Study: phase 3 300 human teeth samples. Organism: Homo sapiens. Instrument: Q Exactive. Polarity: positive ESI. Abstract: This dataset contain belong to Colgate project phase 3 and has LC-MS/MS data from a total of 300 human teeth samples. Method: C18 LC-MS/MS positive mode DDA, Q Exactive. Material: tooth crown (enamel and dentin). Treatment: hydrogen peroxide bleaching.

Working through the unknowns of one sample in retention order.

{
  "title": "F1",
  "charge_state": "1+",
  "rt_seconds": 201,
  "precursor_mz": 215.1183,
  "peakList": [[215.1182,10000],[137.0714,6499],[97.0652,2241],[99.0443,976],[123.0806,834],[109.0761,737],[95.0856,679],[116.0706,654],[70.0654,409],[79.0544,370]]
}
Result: Tentatively Butrepyrazinone, Cc1nc(Cc2ccccc2)c(=O)[nH]c1C or a related isomer (C13H14N2O, [M+H]+).
Possible structures for C13H14N2O [M+H]+ (probability): Butrepyrazinone, Cc1nc(Cc2ccccc2)c(=O)[nH]c1C: 0.39 | 5-benzyl-4,6-dimethyl-1H-pyrimidin-2-one, Cc1nc(=O)[nH]c(C)c1Cc1ccccc1: 0.04 | none of these: 0.57
Peak formulas, by exact mass: 70.0654 C4H8N+ | 79.0544 C6H7+ | 95.0856 C7H11+ | 97.0652 C6H9O+ | 109.0761 C6H9N2+ | 123.0806 C8H11O+ loss of C5H4N2 | 137.0714 C7H9N2O+ loss of C6H6 | 215.1182 C13H15N2O+ precursor

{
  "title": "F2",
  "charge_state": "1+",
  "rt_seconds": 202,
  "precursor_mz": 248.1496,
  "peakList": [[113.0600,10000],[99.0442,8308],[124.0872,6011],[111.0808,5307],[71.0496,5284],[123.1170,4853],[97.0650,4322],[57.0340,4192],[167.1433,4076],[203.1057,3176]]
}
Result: Tentative composition C11H22NO5+.
Peak formulas, by exact mass: 57.0340 C3H5O+ | 71.0496 C4H7O+ | 97.0650 C6H9O+ | 99.0442 C5H7O2+ | 111.0808 C7H11O+ | 113.0600 C6H9O2+ | 123.1170 C9H15+

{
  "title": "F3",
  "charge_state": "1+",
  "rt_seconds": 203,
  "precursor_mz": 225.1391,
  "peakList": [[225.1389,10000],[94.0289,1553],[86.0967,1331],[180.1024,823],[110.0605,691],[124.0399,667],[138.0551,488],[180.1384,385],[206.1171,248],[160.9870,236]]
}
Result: By mass alone: 86.0967 C5H12N+. Possible markers: 86.0967 (leucine or isoleucine immonium).

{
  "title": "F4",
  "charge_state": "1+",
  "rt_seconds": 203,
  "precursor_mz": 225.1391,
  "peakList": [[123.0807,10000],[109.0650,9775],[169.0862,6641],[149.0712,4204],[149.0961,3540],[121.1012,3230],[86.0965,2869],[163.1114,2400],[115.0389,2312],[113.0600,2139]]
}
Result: By mass alone: 121.1012 C9H13+, 86.0965 C5H12N+. Possible markers: 86.0965 (leucine or isoleucine immonium).

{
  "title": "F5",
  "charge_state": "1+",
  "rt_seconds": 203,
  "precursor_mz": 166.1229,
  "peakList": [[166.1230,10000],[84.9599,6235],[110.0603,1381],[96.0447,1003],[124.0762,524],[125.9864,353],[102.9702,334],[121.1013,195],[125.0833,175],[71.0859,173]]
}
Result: Tentative composition C10H16NO+.

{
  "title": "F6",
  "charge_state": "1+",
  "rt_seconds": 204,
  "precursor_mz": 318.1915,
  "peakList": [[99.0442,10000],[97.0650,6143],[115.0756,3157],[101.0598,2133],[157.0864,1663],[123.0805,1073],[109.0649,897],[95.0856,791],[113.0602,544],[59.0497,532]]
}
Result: Likely formula C15H24O6 ([M+NH4]+, ion C15H28NO6+).
Possible structures for C15H24O6 [M+NH4]+ (probability): CC=COC1C(C2COC(C)(C)O2)OC2OC(C)(C)OC21: 0.11 | none of these: 0.89
Peak formulas, by exact mass: 59.0497 C3H7O+ | 95.0856 C7H11+ | 97.0650 C6H9O+ | 99.0442 C5H7O2+ | 101.0598 C5H9O2+ | 109.0649 C7H9O+ | 113.0602 C6H9O2+ | 115.0756 C6H11O2+ | 123.0805 C8H11O+ | 157.0864 C8H13O3+

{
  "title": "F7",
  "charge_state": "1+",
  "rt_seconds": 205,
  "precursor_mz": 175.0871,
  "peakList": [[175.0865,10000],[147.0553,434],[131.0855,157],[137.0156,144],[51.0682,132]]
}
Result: Likely formula C10H10N2O ([M+H]+, ion C10H11N2O+).
Possible structures for C10H10N2O [M+H]+ (probability): 1-ethylquinazolin-4-one, CCn1cnc(=O)c2ccccc21: 0.06 | 6-ethoxycinnoline, CCOc1ccc2nnccc2c1: 0.06 | 3-ethoxy-1,5-naphthyridine, CCOc1cnc2cccnc2c1: 0.05 | none of these: 0.83
Peak formulas, by exact mass: 147.0553 C8H7N2O+ loss of C2H4 | 175.0865 C10H11N2O+ precursor

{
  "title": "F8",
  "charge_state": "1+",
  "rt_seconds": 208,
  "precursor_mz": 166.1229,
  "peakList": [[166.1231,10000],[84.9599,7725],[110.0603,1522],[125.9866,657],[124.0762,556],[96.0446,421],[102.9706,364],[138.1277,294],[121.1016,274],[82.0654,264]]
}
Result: Tentative composition C10H16NO+.

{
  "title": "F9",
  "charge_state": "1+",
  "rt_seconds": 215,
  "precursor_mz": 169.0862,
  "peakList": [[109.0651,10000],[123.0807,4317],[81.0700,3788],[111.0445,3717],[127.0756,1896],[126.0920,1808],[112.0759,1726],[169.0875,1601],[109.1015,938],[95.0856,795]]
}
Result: Likely formula C9H12O3 ([M+H]+, ion C9H13O3+).
Possible structures for C9H12O3 [M+H]+ (probability): 3-methyl-2-(3-oxobutyl)-2H-furan-5-one, CC(=O)CCC1OC(=O)C=C1C: 0.24 | CC(=O)CCC1=C(C)COC1=O (in silico): 0.08 | 3,5-dimethyl-5-(2-oxopropyl)furan-2-one, CC(=O)CC1(C)C=C(C)C(=O)O1: 0.05 | 2-(3-oxobutyl)cyclopentane-1,3-dione, CC(=O)CCC1C(=O)CCC1=O: 0.03 | none of these: 0.60
Peak formulas, by exact mass: 81.0700 C6H9+ loss of C3H4O3 | 95.0856 C7H11+ loss of C2H2O3 | 109.0651 C7H9O+ loss of C2H4O2 | 111.0445 C6H7O2+ loss of C3H6O | 123.0807 C8H11O+ loss of CH2O2 | 127.0756 C7H11O2+ loss of C2H2O | 169.0875 C9H13O3+ precursor

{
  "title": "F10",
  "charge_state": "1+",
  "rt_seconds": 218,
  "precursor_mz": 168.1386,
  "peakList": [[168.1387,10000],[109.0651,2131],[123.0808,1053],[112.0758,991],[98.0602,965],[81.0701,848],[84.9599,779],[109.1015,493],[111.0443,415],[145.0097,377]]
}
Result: Likely formula C10H17NO ([M+H]+, ion C10H18NO+).
Peak formulas, by exact mass: 81.0701 C6H9+ loss of C4H9NO | 98.0602 C5H8NO+ loss of C5H10 | 109.0651 C7H9O+ loss of C3H9N | 109.1015 C8H13+ loss of C2H5NO | 112.0758 C6H10NO+ loss of C4H8 | 123.0808 C8H11O+ loss of C2H7N | 168.1387 C10H18NO+ precursor

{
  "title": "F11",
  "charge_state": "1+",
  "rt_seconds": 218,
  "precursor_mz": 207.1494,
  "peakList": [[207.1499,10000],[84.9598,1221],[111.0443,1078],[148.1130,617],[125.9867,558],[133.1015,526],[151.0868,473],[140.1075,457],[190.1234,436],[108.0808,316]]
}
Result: Ion formula C12H19N2O+; adduct and structure open. This scan alone may not settle the call.
Peak formulas, by exact mass: 108.0808 C7H10N+ loss of C5H9NO | 133.1015 C10H13+ loss of C2H6N2O | 140.1075 C8H14NO+ loss of C4H5N | 148.1130 C10H14N+ loss of C2H5NO | 151.0868 C8H11N2O+ loss of C4H8 | 190.1234 C12H16NO+ loss of NH3 | 207.1499 C12H19N2O+ precursor

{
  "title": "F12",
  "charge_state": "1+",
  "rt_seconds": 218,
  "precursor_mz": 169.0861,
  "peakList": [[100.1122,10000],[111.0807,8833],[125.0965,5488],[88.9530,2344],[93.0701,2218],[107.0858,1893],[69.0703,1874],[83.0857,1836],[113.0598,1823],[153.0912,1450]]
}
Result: Ion formula C9H13O3+; adduct and structure open.
Peak formulas, by exact mass: 69.0703 C5H9+ | 83.0857 C6H11+ loss of C3H2O3 | 93.0701 C7H9+ loss of C2H4O3 | 107.0858 C8H11+ loss of CH2O3 | 111.0807 C7H11O+ loss of C2H2O2 | 113.0598 C6H9O2+ loss of C3H4O | 125.0965 C8H13O+ loss of CO2

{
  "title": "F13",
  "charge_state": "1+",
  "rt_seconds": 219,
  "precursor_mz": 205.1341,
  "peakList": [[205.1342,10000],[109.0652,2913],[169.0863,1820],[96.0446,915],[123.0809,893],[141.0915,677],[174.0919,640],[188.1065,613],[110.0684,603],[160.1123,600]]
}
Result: Tentative composition C12H17N2O+.
Peak formulas, by exact mass: 96.0446 C5H6NO+ | 109.0652 C7H9O+ loss of C5H8N2 | 123.0809 C8H11O+ loss of C4H6N2 | 160.1123 C11H14N+ loss of CH3NO | 174.0919 C11H12NO+ loss of CH5N | 205.1342 C12H17N2O+ precursor

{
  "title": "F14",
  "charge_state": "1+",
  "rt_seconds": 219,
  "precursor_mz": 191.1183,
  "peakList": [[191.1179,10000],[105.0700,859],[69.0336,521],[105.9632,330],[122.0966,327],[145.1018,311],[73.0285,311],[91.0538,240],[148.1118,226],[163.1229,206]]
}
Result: Likely formula C11H14N2O ([M+H]+, ion C11H15N2O+).
Possible structures for C11H14N2O [M+H]+ (probability): 1-ethenyl-3-(2-phenylethyl)urea, C=CNC(=O)NCCc1ccccc1: 0.39 | none of these: 0.61
Peak formulas, by exact mass: 69.0336 C4H5O+ | 91.0538 C7H7+ | 105.0700 C8H9+ loss of C3H6N2O | 122.0966 C8H12N+ loss of C3H3NO | 148.1118 C10H14N+ loss of HNCO | 163.1229 C10H15N2+ loss of CO | 191.1179 C11H15N2O+ precursor

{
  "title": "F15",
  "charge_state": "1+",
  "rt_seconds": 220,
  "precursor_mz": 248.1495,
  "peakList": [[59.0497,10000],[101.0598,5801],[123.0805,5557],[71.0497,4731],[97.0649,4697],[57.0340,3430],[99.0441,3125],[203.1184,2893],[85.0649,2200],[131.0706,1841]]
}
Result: Likely formula C11H18O5 ([M+NH4]+, ion C11H22NO5+).
Peak formulas, by exact mass: 57.0340 C3H5O+ | 59.0497 C3H7O+ | 71.0497 C4H7O+ | 85.0649 C5H9O+ | 97.0649 C6H9O+ | 99.0441 C5H7O2+ | 101.0598 C5H9O2+ | 123.0805 C8H11O+ | 131.0706 C6H11O3+
